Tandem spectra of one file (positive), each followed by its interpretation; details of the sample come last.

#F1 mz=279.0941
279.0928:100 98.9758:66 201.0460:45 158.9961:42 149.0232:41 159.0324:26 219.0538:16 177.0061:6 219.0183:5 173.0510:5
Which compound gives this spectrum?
The ion is C18H16OP+. Some main peaks are unassigned, so the spectrum may be mixed. It comes off at 458 s.

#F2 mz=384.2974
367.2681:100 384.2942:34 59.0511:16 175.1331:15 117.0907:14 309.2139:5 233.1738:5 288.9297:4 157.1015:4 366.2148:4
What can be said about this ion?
Unknown. It comes off at 477 s.

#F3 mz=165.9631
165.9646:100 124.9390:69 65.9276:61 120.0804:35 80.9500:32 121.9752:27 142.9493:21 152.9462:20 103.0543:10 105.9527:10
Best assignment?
Reads as inorganic or metal-containing ion. It comes off at 505 s.

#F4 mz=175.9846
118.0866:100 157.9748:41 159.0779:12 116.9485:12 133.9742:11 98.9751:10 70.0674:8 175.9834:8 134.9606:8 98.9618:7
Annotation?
Reads as inorganic or metal-containing ion. It comes off at 525 s.

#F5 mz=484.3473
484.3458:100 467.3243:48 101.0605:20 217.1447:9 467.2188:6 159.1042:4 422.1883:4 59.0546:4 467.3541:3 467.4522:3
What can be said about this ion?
Mass differences fit NH3 to 467.3243. Tentative formulas, best first: C23H50NO9+ (score 0.57, explains 53%). Top candidate: [M+NH4]+ of C23H46O9. Under C23H50NO9+: fragment formulas: 467.3243 C23H47O9+, 217.1447 C11H21O4+, 101.0605 C5H9O2+. It comes off at 526 s.

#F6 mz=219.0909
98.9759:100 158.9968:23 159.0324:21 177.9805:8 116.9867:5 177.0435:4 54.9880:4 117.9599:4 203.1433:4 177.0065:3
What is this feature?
Reads as metal adduct ion. It comes off at 532 s.

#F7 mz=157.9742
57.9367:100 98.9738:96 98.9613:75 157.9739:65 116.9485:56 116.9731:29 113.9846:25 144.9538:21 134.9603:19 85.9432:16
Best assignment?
Reads as inorganic or metal-containing ion. It comes off at 533 s.

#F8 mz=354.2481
337.2218:100[C16H33O7+ (loss of NH3)] 354.2478:56[C16H36NO7+ (precursor)] 312.9719:43 175.1319:27[C9H19O3+ (loss of C7H17NO4)] 309.2255:27[C15H33O6+ (loss of CH3NO)] 59.0514:26 103.0756:25[C5H11O2+] 87.0447:22[C4H7O2+] 117.0913:15[C6H13O2+] 276.9319:14
Best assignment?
Best ion formula, uncertain: C16H36NO7+. The call may need more than this one scan. It comes off at 536 s.

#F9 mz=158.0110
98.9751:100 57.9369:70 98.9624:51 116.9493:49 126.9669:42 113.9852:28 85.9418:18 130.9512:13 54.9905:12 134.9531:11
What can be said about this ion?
Reads as inorganic or metal-containing ion. It comes off at 570 s.

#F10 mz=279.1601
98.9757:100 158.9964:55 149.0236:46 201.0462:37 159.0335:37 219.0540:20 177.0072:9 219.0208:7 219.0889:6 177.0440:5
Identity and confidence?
Probably not a sample metabolite as such: calcium adduct ion, CaC10H27N2O4+. It comes off at 570 s.

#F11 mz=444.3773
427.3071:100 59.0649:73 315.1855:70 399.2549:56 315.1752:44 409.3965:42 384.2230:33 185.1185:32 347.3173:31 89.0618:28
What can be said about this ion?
No annotation. It comes off at 571 s.

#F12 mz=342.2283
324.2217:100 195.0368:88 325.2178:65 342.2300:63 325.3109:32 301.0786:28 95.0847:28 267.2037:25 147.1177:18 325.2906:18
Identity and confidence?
Small ions: 147.1177 C11H15+. It comes off at 576 s.

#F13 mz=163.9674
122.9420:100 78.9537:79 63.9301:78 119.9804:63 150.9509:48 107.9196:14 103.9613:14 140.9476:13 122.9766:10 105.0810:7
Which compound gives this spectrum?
Reads as inorganic or metal-containing ion. It comes off at 586 s.

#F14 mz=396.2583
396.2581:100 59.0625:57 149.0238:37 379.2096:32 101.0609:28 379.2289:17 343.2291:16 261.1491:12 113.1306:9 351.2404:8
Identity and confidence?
Small ions: 101.0609 C5H9O2+. It comes off at 588 s.

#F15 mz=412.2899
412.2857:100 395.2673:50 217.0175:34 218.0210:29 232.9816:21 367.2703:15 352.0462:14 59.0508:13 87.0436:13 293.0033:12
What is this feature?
Mass differences fit CH3NO to 367.2703. Small ions: 87.0436 C4H7O2+. It comes off at 588 s.

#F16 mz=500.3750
500.3781:100[C24H54NO9+ (precursor)] 483.3500:65[C24H51O9+ (loss of NH3)] 175.1329:11[C9H19O3+] 291.2236:10 233.1728:8 349.2498:7 59.0515:7 440.1343:4 367.2691:4[C18H39O7+ (loss of C6H15NO2)] 117.0965:3
Annotation?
[M+NH4]+ of C24H50O9; a weak lead is PPG (8), CC(O)COC(C)COC(C)COC(C)COC(C)COC(C)COC(C)COC(C)CO or something close to it. Likely class: Organooxygen compounds. It comes off at 588 s.
Candidates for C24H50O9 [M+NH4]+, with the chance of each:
  PPG (8), CC(O)COC(C)COC(C)COC(C)COC(C)COC(C)COC(C)COC(C)CO: 0.09
  CC(O)COC(C)COC(C)COC(C)COCC(C)OCC(C)OCC(C)OCC(C)O: 0.07
  OCCCOCCCOCCCOCCCOCCCOCCCOCCCOCCCO: 0.06
  other: 0.78

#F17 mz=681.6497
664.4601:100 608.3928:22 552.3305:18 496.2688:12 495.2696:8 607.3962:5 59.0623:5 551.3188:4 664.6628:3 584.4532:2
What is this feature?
The ion is C42H85N2O4+. Another ion of the same compound would help confirm this. Some main peaks are unassigned, so the spectrum may be mixed. It comes off at 593 s.

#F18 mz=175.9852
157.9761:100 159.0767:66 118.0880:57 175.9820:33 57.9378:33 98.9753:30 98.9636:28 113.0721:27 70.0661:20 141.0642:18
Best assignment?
Reads as inorganic or metal-containing ion. It comes off at 641 s.

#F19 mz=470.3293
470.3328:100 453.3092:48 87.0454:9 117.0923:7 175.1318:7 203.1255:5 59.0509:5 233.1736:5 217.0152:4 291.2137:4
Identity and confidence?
Small ions: 117.0923 C6H13O2+, 87.0454 C4H7O2+. It comes off at 652 s.

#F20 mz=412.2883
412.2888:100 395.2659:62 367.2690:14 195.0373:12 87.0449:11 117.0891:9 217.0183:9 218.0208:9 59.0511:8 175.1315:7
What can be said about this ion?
Mass differences fit CH3NO to 367.2690. Small ions: 87.0449 C4H7O2+. It comes off at 654 s.

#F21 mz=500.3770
500.3803:100[C24H54NO9+ (precursor)] 483.3524:82[C24H51O9+ (loss of NH3)] 175.1333:13[C9H19O3+] 117.0918:10[C6H13O2+] 59.0512:7 233.1757:6[C12H25O4+] 465.2763:4 483.4465:4 374.9673:3 309.2203:2
Best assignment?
[M+NH4]+ of C24H50O9; a weak lead is PPG (8), CC(O)COC(C)COC(C)COC(C)COC(C)COC(C)COC(C)COC(C)CO or something close to it. Likely class: Organooxygen compounds. It comes off at 654 s.
Candidates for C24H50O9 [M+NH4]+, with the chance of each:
  PPG (8), CC(O)COC(C)COC(C)COC(C)COC(C)COC(C)COC(C)COC(C)CO: 0.10
  CC(O)COC(C)COC(C)COC(C)COCC(C)OCC(C)OCC(C)OCC(C)O: 0.07
  OCCCOCCCOCCCOCCCOCCCOCCCOCCCOCCCO: 0.06
  other: 0.77

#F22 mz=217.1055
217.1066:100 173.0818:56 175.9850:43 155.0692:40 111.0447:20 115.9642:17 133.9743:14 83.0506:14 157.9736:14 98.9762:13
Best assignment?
Likely Lactone G (AA-DEG), O=C1CCCCC(=O)OCCOCCO1 or a close isomer (C10H16O5, [M+H]+). It comes off at 675 s.

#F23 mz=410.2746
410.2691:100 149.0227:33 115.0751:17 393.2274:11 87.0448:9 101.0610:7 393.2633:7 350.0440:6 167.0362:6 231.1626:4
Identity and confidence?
Small ions: 101.0610 C5H9O2+, 87.0448 C4H7O2+. It comes off at 687 s.

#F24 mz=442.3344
442.3348:100[C21H48NO8+ (precursor)] 425.3103:84[C21H45O8+ (loss of NH3)] 175.1317:13[C9H19O3+] 59.0513:12 117.0909:11[C6H13O2+] 233.1749:8[C12H25O4+] 291.2148:3 382.1914:3 357.1452:2 425.3924:2
What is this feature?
Likely PPG (7), CC(O)COC(C)COC(C)COC(C)COC(C)COC(C)COC(C)CO or a close isomer (C21H44O8, [M+NH4]+). Likely class: Organooxygen compounds. It comes off at 786 s.
Candidates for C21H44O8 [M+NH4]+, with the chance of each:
  PPG (7), CC(O)COC(C)COC(C)COC(C)COC(C)COC(C)COC(C)CO: 0.21
  CC(O)COCC(C)OCC(C)OCC(C)OCC(C)OCC(C)OCC(C)O: 0.07
  OCCCOCCCOCCCOCCCOCCCOCCCOCCCO: 0.06
  other: 0.66

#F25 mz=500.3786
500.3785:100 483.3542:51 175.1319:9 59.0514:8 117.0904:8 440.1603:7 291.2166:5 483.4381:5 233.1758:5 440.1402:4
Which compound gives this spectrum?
Mass differences fit NH3 to 483.3542. It comes off at 795 s.

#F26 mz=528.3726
528.3738:100[C25H54NO10+ (precursor)] 511.3449:23[C25H51O10+ (loss of NH3)] 511.4692:21 311.2580:7 87.0451:6[C4H7O2+] 203.1284:4[C10H19O4+] 175.1326:4[C9H19O3+] 117.0910:4[C6H13O2+] 59.0521:3 233.1734:3[C12H25O4+]
What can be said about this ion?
Best ion formula, uncertain: C25H54NO10+. The call may need more than this one scan. It comes off at 808 s.

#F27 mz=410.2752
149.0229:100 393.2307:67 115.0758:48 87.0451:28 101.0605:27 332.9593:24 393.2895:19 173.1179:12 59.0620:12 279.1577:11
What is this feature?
Small ions: 87.0451 C4H7O2+. It comes off at 812 s.

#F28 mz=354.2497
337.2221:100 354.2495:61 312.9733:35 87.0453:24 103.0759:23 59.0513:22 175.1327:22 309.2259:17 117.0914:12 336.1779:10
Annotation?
Mass differences fit NH3 to 337.2221. Small ions: 87.0453 C4H7O2+. It comes off at 846 s.

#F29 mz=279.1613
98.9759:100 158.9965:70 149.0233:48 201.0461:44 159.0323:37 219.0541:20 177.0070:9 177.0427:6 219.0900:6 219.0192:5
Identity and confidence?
Probably not a sample metabolite as such: calcium adduct ion, CaC13H28O2Na+. It comes off at 884 s.

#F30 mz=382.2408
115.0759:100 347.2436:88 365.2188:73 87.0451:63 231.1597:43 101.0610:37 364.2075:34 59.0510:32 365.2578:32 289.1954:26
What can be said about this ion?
Small ions: 101.0610 C5H9O2+, 87.0451 C4H7O2+. It comes off at 995 s.

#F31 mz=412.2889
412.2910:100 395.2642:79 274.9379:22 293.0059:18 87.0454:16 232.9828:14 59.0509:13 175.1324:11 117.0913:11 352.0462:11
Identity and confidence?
Mass differences fit NH3 to 395.2642. Tentative formulas, best first: C19H42NO8+ (score 0.53, explains 46%); C23H42NO3S+ (score 0.26, explains 42%). Under C19H42NO8+: main product ions: 395.2642 C19H39O8+, 175.1324 C9H19O3+, 117.0913 C6H13O2+, 87.0454 C4H7O2+. It comes off at 1199 s.

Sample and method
Organism or sample type: Homo sapiens
Material: lipid standards
Run type: standard
Method: positive mode
Study: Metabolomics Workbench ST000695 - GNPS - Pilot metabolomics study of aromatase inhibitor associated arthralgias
